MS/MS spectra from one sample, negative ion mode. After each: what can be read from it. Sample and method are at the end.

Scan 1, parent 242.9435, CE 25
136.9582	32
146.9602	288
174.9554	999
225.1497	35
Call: Reads as inorganic or metal-containing ion. This scan alone may not settle the call. It comes off at 4.1 min.

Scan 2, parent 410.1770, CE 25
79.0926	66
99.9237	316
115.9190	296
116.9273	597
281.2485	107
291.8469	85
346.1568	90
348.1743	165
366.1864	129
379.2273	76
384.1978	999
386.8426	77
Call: Likely iron adduct ion: FeC17H37NO4Cl-. It comes off at 4.1 min.

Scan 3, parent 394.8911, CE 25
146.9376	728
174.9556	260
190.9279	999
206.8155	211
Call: Likely copper adduct ion: CuC6H3N3O12Na-. It comes off at 4.1 min.

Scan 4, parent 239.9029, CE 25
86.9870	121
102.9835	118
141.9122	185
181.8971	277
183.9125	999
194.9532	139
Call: Reads as inorganic or metal-containing ion. It comes off at 4.1 min.

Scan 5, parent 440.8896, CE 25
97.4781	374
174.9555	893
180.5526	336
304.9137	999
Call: Reads as inorganic or metal-containing ion. It comes off at 4.1 min.

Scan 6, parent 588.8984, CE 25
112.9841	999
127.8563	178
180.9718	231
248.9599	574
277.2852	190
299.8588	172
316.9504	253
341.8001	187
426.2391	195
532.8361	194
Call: Reads as inorganic or metal-containing ion. It comes off at 4.1 min.

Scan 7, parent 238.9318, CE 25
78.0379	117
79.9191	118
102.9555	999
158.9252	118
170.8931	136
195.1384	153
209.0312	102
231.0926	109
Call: Reads as inorganic or metal-containing ion. It comes off at 4.1 min.

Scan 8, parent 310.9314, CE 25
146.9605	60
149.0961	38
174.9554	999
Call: Reads as inorganic or metal-containing ion. The spectrum may be mixed. It comes off at 4.0 min.

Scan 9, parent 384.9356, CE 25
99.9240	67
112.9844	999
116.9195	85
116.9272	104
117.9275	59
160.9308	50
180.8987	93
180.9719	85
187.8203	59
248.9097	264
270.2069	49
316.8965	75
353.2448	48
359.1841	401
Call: Reads as inorganic or metal-containing ion. It comes off at 4.0 min.

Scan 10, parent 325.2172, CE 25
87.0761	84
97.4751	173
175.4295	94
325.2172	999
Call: The ion is C22H29O2-. This scan alone may not settle the call. It comes off at 3.9 min.

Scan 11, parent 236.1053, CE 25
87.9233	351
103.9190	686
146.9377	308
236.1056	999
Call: Reads as inorganic or metal-containing ion. The spectrum may be mixed. It comes off at 4.1 min.

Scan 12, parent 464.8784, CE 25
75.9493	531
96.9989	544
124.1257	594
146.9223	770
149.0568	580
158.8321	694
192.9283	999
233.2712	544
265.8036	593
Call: Reads as inorganic or metal-containing ion. This scan alone may not settle the call. It comes off at 4.0 min.

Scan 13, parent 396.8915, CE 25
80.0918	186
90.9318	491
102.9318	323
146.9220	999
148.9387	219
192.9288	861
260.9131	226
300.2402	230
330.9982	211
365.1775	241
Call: Reads as inorganic or metal-containing ion. This scan alone may not settle the call. It comes off at 4.1 min.

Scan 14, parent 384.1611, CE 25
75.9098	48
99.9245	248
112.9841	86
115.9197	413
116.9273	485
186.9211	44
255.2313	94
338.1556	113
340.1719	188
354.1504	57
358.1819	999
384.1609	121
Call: Likely iron adduct ion: FeC18H32O5-. It comes off at 4.0 min.

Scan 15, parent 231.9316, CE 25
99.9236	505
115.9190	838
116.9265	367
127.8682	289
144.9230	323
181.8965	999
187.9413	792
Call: Reads as inorganic or metal-containing ion. It comes off at 4.0 min.

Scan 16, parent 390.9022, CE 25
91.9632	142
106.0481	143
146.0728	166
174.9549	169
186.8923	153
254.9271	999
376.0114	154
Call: Reads as inorganic or metal-containing ion. It comes off at 4.1 min.

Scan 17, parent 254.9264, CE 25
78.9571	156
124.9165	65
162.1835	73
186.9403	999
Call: Reads as inorganic or metal-containing ion. The spectrum may be mixed. It comes off at 4.0 min.

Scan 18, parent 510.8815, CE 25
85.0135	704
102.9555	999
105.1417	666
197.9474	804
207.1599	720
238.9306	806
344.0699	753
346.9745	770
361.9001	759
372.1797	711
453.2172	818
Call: Reads as inorganic or metal-containing ion. This scan alone may not settle the call. It comes off at 4.0 min.

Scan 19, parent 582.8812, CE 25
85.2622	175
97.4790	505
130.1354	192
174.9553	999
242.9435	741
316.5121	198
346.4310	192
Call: Reads as inorganic or metal-containing ion. This scan alone may not settle the call. It comes off at 4.1 min.

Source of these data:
Sample origin: Homo sapiens
Acquired on: Thermo Q Exactive Orbitrap
Medium: DMEM with 10% fetal bovine serum
Material: renal cancer cells
Strain: RCC4
Extract: methanol-chloroform lipid extraction
Method: negative ion mode
Genotype: STBD1 knockdown (shSTBD1)
Title: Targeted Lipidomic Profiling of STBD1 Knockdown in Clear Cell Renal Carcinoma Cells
